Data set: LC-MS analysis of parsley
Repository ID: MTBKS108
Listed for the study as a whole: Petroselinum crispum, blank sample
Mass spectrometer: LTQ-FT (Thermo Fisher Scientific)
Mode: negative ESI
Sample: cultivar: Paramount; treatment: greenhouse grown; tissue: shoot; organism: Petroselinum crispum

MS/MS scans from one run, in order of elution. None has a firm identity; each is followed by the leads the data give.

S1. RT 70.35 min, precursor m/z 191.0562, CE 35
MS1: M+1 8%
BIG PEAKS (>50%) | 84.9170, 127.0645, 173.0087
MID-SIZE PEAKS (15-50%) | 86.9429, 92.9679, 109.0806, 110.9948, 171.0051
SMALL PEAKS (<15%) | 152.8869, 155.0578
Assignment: Best ion formula, uncertain: C7H11O6-. Much of the strong signal is not assigned to this ion.

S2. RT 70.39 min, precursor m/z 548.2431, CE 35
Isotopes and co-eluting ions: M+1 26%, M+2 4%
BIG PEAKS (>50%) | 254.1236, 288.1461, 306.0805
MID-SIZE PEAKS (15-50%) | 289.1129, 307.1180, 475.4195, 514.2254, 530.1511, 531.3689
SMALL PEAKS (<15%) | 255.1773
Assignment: Ranked ion formulas (unconfirmed): C27H38N3O7S- (63% of fragment height). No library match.

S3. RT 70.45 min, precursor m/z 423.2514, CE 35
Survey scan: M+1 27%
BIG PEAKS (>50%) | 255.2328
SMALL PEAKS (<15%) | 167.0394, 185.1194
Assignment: Best ion formula, uncertain: C20H40O7P-. This scan alone may not settle the call. Confidence 0.83.
Candidates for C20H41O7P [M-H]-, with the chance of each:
  CCCCCCCCCCCCCCCC(=O)OCC(O)COP(=O)(O)OC, p=0.18
  none of these, p=0.82

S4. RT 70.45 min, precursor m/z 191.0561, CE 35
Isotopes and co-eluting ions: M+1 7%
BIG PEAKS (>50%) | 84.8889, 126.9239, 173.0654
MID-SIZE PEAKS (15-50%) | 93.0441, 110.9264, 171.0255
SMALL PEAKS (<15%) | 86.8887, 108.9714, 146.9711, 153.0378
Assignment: Best ion formula, uncertain: C7H11O6-. Much of the strong signal is not assigned to this ion.

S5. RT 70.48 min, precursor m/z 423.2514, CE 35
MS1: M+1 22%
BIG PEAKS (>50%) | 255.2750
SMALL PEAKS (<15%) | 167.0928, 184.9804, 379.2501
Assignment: Best ion formula, uncertain: C20H40O7P-. This scan alone may not settle the call. Much of the strong signal is not assigned to this ion.

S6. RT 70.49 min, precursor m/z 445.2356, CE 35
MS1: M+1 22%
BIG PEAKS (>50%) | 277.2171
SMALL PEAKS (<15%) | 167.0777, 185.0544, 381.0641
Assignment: Best ion formula, uncertain: C20H39NaO7P-. This ion alone may not settle the call. Confidence 0.61.

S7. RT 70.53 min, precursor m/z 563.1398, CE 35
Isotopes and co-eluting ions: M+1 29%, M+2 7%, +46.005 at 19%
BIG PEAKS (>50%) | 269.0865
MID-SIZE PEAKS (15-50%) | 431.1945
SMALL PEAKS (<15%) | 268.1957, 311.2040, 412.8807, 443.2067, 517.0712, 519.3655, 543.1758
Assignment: Best ion formula, uncertain: C26H27O14-.

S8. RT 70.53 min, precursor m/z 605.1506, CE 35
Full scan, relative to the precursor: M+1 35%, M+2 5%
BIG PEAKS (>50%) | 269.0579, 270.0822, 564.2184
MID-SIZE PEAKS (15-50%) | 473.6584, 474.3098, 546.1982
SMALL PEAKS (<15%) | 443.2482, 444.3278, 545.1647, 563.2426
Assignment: Best ion formula, uncertain: C28H29O15-. This scan alone may not settle the call. Much of the strong signal is not assigned to this ion.

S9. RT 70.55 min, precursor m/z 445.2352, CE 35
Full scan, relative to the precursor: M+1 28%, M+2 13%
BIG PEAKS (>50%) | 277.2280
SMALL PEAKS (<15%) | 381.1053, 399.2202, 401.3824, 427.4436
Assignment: Best ion formula, uncertain: C20H39NaO7P-. This ion alone may not settle the call.

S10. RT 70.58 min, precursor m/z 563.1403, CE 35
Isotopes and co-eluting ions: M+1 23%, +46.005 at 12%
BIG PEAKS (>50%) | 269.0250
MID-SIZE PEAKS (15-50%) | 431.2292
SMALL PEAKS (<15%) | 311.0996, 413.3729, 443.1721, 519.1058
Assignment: Ion formula C26H27O14-; adduct and structure open. This scan alone may not settle the call. Confidence 0.98.

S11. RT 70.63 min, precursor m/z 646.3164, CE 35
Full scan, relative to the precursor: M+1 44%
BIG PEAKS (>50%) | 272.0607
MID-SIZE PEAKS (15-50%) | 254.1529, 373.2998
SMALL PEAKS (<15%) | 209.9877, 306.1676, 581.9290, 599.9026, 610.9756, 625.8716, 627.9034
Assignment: Ranked ion formulas (unconfirmed): C34H49NO9P- (65% of fragment height). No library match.

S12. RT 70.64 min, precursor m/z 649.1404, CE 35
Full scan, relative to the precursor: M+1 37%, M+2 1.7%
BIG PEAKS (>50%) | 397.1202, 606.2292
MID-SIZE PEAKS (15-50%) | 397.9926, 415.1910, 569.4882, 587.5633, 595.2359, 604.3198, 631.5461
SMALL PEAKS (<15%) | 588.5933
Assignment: Best ion formula, uncertain: C29H29O17-. Much of the strong signal is not assigned to this ion.

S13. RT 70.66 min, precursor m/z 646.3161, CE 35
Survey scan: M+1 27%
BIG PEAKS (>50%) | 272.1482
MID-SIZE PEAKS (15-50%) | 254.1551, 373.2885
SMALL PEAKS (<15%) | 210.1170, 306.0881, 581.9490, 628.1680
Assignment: Ranked ion formulas (unconfirmed): C33H48N3O8S- (91% of fragment height). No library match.

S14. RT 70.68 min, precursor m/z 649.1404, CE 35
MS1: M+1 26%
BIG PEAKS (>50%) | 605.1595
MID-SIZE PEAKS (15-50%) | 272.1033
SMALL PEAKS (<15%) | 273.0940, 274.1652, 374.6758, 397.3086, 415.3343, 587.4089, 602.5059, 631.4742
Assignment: Ranked ion formulas (unconfirmed): C21H35N2O17P2- (50% of fragment height). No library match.

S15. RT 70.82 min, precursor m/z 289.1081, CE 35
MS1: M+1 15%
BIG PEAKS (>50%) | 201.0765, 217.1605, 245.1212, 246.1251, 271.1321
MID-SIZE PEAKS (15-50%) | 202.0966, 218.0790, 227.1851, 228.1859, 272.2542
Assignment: Best ion formula, uncertain: C16H17O5-. Much of the strong signal is not assigned to this ion.

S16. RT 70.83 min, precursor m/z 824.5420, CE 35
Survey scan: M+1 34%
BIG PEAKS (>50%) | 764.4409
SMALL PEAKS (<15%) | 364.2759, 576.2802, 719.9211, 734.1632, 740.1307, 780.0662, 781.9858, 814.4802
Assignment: Best ion formula, uncertain: C45H79NO10P-. This scan alone may not settle the call. Much of the strong signal is not assigned to this ion.

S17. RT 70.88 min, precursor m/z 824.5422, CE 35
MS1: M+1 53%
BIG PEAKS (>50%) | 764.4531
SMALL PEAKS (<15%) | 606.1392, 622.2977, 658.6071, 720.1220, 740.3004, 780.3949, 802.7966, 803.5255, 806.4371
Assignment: Best ion formula, uncertain: C45H79NO10P-. This scan alone may not settle the call. Much of the strong signal is not assigned to this ion.

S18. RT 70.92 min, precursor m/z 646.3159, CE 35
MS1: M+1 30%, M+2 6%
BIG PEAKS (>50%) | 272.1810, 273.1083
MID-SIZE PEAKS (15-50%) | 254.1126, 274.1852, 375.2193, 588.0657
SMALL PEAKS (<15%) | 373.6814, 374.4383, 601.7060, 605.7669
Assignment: Ranked ion formulas (unconfirmed): C33H48N3O8S- (50% of fragment height). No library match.

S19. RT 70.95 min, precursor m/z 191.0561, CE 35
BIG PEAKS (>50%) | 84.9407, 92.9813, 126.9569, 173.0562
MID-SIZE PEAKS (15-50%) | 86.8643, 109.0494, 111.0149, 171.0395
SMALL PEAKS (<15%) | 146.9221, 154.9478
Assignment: Best ion formula, uncertain: C7H11O6-. This scan alone may not settle the call. Much of the strong signal is not assigned to this ion.

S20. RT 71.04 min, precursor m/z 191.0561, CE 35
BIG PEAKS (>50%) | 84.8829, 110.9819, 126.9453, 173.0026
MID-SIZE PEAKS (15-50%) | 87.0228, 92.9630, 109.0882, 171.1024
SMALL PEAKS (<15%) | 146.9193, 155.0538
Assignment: Best ion formula, uncertain: C7H11O6-. This scan alone may not settle the call. Much of the strong signal is not assigned to this ion. The spectrum may be mixed.

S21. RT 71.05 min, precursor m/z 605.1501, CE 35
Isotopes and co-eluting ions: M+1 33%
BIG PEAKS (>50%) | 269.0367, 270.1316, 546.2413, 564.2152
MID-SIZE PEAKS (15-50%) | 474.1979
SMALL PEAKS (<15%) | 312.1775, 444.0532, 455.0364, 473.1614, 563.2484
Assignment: Best ion formula, uncertain: C28H29O15-. This scan alone may not settle the call. Much of the strong signal is not assigned to this ion.

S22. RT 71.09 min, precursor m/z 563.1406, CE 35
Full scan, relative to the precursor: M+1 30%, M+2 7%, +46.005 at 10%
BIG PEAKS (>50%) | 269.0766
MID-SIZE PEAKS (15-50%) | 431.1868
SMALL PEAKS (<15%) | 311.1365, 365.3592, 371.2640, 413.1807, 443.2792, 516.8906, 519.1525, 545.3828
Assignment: Best ion formula, uncertain: C26H27O14-. This scan alone may not settle the call. Much of the strong signal is not assigned to this ion.

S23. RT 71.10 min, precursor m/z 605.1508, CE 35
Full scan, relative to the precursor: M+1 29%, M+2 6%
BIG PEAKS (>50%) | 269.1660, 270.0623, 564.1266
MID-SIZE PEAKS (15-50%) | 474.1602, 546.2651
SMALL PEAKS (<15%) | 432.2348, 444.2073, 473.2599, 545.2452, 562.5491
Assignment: Best ion formula, uncertain: C28H29O15-. This scan alone may not settle the call. Much of the strong signal is not assigned to this ion.

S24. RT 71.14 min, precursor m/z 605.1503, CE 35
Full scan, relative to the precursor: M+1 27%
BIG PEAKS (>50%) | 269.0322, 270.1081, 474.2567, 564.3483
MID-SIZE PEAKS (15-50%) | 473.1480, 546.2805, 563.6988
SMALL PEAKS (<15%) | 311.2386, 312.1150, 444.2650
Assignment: Best ion formula, uncertain: C28H29O15-. This scan alone may not settle the call. Much of the strong signal is not assigned to this ion.

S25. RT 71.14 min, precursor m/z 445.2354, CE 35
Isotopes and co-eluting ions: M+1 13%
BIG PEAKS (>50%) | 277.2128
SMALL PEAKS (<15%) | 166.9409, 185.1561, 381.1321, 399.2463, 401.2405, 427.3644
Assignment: Ranked ion formulas (unconfirmed): C24H33N2O6- (57% of fragment height). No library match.

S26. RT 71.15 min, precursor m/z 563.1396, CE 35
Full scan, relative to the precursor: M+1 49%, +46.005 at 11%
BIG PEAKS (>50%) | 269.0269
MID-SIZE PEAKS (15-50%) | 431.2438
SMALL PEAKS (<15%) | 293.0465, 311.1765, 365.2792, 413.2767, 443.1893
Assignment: Best ion formula, uncertain: C26H27O14-. This scan alone may not settle the call.

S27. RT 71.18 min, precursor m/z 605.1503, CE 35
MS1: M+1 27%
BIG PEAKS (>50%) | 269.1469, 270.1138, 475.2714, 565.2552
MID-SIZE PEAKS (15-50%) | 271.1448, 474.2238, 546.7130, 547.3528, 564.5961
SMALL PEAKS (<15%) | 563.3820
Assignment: Best ion formula, uncertain: C28H29O15-. This scan alone may not settle the call. Much of the strong signal is not assigned to this ion.

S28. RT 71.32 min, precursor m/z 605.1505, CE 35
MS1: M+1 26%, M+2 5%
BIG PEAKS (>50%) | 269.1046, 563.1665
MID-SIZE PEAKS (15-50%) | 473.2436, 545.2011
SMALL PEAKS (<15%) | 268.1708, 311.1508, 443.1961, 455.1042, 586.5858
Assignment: Best ion formula, uncertain: C28H29O15-. This scan alone may not settle the call. Much of the strong signal is not assigned to this ion.

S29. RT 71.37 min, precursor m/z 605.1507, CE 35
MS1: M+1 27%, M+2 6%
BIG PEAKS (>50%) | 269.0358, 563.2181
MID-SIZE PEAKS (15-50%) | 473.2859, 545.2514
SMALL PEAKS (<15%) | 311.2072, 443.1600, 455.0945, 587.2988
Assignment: Best ion formula, uncertain: C28H29O15-. This scan alone may not settle the call. Much of the strong signal is not assigned to this ion.

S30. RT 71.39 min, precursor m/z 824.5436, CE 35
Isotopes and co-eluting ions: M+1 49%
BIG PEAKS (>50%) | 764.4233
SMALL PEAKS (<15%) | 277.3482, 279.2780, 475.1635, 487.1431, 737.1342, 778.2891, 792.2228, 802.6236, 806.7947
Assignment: Best ion formula, uncertain: C45H79NO10P-. This scan alone may not settle the call. Much of the strong signal is not assigned to this ion.
